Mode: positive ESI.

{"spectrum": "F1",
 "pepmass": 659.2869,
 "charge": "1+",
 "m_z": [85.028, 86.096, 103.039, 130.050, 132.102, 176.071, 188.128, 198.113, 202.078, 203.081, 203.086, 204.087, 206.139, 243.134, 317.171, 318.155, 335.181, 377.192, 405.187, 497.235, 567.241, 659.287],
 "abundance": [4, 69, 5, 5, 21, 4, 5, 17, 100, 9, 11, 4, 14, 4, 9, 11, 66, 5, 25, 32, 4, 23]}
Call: Precursor loses C6H10O5 to 497.235, C12H20O10 to 335.181. Low-mass fragments fit 132.102 C6H14NO2+, 86.096 C5H12N+. No confident formula. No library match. RT = 2.0 min

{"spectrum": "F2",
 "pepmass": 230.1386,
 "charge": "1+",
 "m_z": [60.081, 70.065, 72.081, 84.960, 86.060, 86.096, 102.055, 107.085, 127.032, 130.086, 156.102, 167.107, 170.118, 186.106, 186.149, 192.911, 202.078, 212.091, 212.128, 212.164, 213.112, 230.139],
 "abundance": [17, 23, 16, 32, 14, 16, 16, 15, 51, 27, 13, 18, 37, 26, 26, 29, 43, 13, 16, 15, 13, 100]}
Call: Precursor loses NH3 to 213.112, H2O to 212.128, CO2 to 186.149, C2H4O2 to 170.118. Low-mass fragments fit 170.118 C9H16NO2+, 167.107 C10H15O2+, 156.102 C8H14NO2+, 130.086 C6H12NO2+, 107.085 C8H11+, 102.055 C4H8NO2+, 86.096 C5H12N+, 86.060 C4H8NO+, 72.081 C4H10N+, 70.065 C4H8N+, 60.081 C3H10N+. No confident formula. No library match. RT = 2.1 min

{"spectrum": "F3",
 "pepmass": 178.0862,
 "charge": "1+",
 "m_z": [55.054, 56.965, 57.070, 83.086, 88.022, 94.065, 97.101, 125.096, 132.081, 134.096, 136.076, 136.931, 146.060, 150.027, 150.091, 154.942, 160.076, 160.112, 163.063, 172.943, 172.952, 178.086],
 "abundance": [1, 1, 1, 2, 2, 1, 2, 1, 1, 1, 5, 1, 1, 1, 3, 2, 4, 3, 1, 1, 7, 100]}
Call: Ion formula C10H12NO2+; adduct and structure open. RT = 2.2 min

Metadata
Source given for the study: environmental samples
Preparation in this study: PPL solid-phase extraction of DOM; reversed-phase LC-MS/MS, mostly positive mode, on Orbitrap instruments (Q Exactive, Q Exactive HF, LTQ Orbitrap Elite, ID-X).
Method: laboratory 19
Material: algae extract
Extract: PPL solid-phase extraction
Data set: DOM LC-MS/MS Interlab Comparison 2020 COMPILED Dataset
